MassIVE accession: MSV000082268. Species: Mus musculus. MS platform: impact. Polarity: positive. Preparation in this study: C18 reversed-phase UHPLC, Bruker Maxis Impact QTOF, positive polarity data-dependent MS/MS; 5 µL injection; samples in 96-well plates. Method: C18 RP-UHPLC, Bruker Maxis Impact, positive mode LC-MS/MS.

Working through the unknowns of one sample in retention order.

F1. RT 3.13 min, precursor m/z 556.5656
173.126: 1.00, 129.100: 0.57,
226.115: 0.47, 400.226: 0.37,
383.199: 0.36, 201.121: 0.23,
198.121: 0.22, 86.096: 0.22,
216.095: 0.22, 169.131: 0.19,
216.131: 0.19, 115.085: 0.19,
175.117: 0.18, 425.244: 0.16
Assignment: Fragments with one fitting formula: 86.096 C5H12N+. No formula scored well. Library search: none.

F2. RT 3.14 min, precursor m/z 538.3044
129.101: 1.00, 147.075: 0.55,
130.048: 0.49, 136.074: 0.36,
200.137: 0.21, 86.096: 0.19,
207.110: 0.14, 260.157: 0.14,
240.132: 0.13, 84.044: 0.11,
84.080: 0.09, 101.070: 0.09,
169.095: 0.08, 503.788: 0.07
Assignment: Fragments with one fitting formula: 84.080 C5H10N+, 84.044 C4H6NO+. No formula scored well. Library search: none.

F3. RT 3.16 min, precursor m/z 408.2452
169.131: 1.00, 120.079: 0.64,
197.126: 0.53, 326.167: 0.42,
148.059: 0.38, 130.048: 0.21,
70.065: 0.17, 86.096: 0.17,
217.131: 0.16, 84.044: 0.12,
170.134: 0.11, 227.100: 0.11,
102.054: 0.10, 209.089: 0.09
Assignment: Fragments with one fitting formula: 86.096 C5H12N+, 84.044 C4H6NO+, 70.065 C4H8N+. No formula scored well. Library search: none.

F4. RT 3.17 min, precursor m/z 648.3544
216.097: 1.00 (C8H14N3O4+), 285.118: 0.94,
303.129: 0.83, 233.149: 0.39 (C10H21N2O4+),
398.203: 0.39, 517.260: 0.23 (C21H37N6O9+),
302.170: 0.20 (C13H24N3O5+), 648.355: 0.19 (precursor),
105.066: 0.19 (C3H9N2O2+), 416.213: 0.17,
201.123: 0.15 (C9H17N2O3+), 215.138: 0.15 (C10H19N2O3+),
286.115: 0.15 (C10H16N5O5+), 415.254: 0.14
Assignment: Likely formula C27H49N7O11 ([M+H]+, ion C27H50N7O11+). Confidence 0.88.

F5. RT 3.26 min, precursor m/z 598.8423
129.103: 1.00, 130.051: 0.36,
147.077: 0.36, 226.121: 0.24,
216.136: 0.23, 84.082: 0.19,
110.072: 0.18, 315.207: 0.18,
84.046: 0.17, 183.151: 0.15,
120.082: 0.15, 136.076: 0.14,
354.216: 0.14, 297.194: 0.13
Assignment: Fragments with one fitting formula: 147.077 C5H11N2O3+, 136.076 C8H10NO+. No formula scored well. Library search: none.

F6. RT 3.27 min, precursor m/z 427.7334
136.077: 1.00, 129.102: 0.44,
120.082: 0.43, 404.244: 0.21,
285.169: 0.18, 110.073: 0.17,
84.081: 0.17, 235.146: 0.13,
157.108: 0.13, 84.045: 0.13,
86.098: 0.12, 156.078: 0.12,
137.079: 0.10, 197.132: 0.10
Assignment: Fragments with one fitting formula: 157.108 C6H13N4O+. No formula scored well. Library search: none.

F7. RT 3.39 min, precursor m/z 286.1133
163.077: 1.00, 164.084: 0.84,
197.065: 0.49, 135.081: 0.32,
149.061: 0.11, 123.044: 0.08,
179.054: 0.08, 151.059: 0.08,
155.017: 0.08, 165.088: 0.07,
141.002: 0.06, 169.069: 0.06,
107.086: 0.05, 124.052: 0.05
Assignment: Ion formula probably C9H20NO9+. The call may need more than this one scan. Some main peaks are unassigned, so the spectrum may be mixed.

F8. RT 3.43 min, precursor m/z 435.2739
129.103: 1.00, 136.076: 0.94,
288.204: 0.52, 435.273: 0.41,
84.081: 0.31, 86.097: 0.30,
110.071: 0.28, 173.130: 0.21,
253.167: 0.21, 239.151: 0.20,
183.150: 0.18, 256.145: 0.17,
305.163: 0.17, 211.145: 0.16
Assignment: Fragments with one fitting formula: 110.071 C5H8N3+. No formula scored well. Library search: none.

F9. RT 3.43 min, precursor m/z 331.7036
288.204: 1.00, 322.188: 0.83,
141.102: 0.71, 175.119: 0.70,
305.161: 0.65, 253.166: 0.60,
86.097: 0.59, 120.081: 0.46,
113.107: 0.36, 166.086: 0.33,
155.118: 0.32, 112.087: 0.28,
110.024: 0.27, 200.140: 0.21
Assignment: Fragments with one fitting formula: 113.107 C6H13N2+, 112.087 C5H10N3+, 110.024 C5H4NO2+. No formula scored well. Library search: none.

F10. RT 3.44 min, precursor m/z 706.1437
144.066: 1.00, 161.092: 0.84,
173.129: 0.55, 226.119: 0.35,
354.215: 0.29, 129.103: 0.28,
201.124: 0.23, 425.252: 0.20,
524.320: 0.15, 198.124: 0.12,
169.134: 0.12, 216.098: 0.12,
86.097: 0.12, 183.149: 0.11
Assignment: Fragments with one fitting formula: 173.129 C8H17N2O2+, 169.134 C9H17N2O+, 161.092 C6H13N2O3+, 144.066 C6H10NO3+. No formula scored well. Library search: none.

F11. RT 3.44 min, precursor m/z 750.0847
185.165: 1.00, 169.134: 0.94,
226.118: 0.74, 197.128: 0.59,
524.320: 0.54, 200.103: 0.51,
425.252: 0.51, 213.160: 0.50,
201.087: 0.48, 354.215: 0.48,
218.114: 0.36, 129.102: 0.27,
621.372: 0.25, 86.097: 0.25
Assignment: Fragments with one fitting formula: 169.134 C9H17N2O+. No formula scored well. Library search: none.

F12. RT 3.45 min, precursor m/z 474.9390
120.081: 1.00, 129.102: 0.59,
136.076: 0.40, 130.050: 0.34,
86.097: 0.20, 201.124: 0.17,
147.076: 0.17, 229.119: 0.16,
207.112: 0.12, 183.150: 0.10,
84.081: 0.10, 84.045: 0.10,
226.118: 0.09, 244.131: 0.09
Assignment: Fragments with one fitting formula: 147.076 C5H11N2O3+, 136.076 C8H10NO+, 130.050 C5H8NO3+, 84.081 C5H10N+. No formula scored well. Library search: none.

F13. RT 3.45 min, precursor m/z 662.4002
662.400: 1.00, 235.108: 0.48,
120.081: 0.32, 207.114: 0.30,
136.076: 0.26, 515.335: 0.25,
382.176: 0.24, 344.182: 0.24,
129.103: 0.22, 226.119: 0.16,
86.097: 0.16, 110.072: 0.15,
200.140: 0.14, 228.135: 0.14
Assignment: No formula scored well. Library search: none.

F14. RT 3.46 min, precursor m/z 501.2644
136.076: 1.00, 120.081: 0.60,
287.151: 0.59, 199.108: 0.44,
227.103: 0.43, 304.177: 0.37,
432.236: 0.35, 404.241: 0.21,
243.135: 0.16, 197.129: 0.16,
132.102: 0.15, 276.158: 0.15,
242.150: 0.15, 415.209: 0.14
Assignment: Fragments with one fitting formula: 136.076 C8H10NO+, 132.102 C6H14NO2+. No formula scored well. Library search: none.

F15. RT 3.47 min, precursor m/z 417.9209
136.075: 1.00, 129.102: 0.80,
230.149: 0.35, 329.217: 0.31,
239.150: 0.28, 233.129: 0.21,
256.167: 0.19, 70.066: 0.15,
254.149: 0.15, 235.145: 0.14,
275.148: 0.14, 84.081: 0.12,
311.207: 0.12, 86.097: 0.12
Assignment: Fragments with one fitting formula: 136.075 C8H10NO+, 84.081 C5H10N+. No formula scored well. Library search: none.

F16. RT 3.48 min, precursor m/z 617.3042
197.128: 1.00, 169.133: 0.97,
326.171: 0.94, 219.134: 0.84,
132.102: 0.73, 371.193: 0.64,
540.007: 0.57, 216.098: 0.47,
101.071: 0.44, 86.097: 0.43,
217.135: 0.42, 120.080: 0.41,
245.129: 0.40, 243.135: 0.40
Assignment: Fragments with one fitting formula: 169.133 C9H17N2O+, 132.102 C6H14NO2+, 101.071 C4H9N2O+, 86.097 C5H12N+. No formula scored well. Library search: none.

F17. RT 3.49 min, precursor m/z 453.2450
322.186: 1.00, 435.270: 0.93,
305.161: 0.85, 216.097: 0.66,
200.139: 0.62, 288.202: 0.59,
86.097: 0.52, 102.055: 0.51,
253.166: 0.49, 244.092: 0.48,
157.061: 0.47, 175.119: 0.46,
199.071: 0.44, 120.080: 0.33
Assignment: Fragments with one fitting formula: 157.061 C6H9N2O3+, 102.055 C4H8NO2+, 86.097 C5H12N+. No formula scored well. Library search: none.

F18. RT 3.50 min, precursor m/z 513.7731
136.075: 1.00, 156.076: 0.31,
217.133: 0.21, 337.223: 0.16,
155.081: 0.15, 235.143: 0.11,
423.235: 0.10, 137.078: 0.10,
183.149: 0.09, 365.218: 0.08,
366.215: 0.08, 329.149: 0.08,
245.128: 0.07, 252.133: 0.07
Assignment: Fragments with one fitting formula: 156.076 C6H10N3O2+, 155.081 C7H11N2O2+, 136.075 C8H10NO+. No formula scored well. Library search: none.

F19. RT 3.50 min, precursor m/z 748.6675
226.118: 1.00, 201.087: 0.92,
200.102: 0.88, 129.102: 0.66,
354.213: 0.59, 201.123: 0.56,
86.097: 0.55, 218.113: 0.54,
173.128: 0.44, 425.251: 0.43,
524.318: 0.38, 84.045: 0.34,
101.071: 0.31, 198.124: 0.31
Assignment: Fragments with one fitting formula: 101.071 C4H9N2O+, 84.045 C4H6NO+. No formula scored well. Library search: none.

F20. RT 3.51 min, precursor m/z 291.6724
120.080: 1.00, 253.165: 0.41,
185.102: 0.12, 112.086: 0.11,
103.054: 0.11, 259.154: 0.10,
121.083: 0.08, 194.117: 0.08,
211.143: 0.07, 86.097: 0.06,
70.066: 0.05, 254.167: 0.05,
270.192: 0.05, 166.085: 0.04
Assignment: Fragments with one fitting formula: 86.097 C5H12N+. No formula scored well. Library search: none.

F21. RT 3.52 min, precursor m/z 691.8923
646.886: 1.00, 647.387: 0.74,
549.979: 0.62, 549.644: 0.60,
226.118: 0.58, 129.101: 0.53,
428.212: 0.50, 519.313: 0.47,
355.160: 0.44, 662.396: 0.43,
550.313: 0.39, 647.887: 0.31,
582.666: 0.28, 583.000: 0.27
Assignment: No formula scored well. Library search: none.

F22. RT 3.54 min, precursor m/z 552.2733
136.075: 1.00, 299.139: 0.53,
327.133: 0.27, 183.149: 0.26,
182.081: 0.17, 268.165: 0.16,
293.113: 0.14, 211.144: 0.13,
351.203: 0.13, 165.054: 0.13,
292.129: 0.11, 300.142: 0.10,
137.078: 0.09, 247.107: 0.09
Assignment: Fragments with one fitting formula: 136.075 C8H10NO+. Candidate ion formulas, none certain: C27H42N3O7S+ (score 0.12, explains 85%). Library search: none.

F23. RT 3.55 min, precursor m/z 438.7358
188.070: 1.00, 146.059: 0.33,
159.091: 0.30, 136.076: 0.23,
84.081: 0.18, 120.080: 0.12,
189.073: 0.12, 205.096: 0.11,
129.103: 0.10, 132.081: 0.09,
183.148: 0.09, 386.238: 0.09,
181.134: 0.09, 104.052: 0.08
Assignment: Fragments with one fitting formula: 159.091 C10H11N2+, 136.076 C8H10NO+, 132.081 C9H10N+. No formula scored well. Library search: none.

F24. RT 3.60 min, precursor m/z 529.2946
136.076: 1.00 (C8H10NO+), 120.081: 0.98,
129.103: 0.60, 182.082: 0.46 (C9H12NO3+),
165.055: 0.39 (C9H9O3+), 183.150: 0.34 (C10H19N2O+),
244.130: 0.25, 292.130: 0.25 (C16H20O5+•),
293.116: 0.20 (C11H21N2O5S+), 247.108: 0.20 (C13H15N2O3+),
207.114: 0.19 (C11H15N2O2+), 84.045: 0.16 (C4H6NO+),
444.252: 0.16, 226.119: 0.15 (C12H18O4+•)
Assignment: Ion formula probably C26H45N2O7S+. The call may need more than this one scan. Confidence 0.68.

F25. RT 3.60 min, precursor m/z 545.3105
159.092: 1.00 (C10H11N2+), 315.147: 0.48 (C18H21NO4+•),
170.061: 0.39 (C11H8NO+), 204.114: 0.36,
298.120: 0.32 (C18H18O4+•), 187.087: 0.19 (C11H11N2O+),
160.095: 0.12, 215.119: 0.11 (C13H15N2O+),
287.151: 0.10 (C17H21NO3+•), 200.140: 0.09,
316.149: 0.09, 130.065: 0.08 (C9H8N+),
341.220: 0.08, 225.103: 0.08 (C14H13N2O+)
Assignment: Likely formula C27H40N6O6 ([M+H]+, ion C27H41N6O6+). Confidence 0.89.
Structure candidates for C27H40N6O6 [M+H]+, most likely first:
  12% CC(C)CC(NC(=O)C(NC(=O)C(CCC(N)=O)NC(=O)C(N)Cc1c[nH]c2ccccc12)C(C)C)C(=O)O (in silico)
  7% CCC(C)C(NC(=O)C(NC(=O)C(CCC(N)=O)NC(=O)C(N)Cc1c[nH]c2ccccc12)C(C)C)C(=O)O (in silico)
  81% something else

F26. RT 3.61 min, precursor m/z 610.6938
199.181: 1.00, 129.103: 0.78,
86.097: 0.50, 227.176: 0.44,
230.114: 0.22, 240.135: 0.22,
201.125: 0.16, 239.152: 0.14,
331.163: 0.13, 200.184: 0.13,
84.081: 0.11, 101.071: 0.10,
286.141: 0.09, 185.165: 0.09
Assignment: Fragments with one fitting formula: 101.071 C4H9N2O+. No formula scored well. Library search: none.

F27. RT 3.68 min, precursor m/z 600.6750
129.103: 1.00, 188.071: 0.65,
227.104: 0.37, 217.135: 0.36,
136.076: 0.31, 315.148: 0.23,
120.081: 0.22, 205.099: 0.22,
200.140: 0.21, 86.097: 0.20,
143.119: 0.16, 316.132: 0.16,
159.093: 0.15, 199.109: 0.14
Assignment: No formula scored well. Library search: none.

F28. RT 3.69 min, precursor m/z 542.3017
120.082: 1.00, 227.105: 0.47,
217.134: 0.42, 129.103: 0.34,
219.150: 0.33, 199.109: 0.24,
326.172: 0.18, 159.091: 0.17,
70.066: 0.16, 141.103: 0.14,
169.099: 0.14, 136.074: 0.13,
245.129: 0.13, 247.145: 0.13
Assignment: Fragments with one fitting formula: 159.091 C10H11N2+. No formula scored well. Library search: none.

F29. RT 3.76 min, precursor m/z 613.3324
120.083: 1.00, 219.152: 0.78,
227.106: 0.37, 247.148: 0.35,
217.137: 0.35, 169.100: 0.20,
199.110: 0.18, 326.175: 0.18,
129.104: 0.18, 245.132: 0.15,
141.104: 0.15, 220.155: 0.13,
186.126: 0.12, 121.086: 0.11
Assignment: Ion formula probably C29H46N6NaO7+. This ion alone may not settle the call.
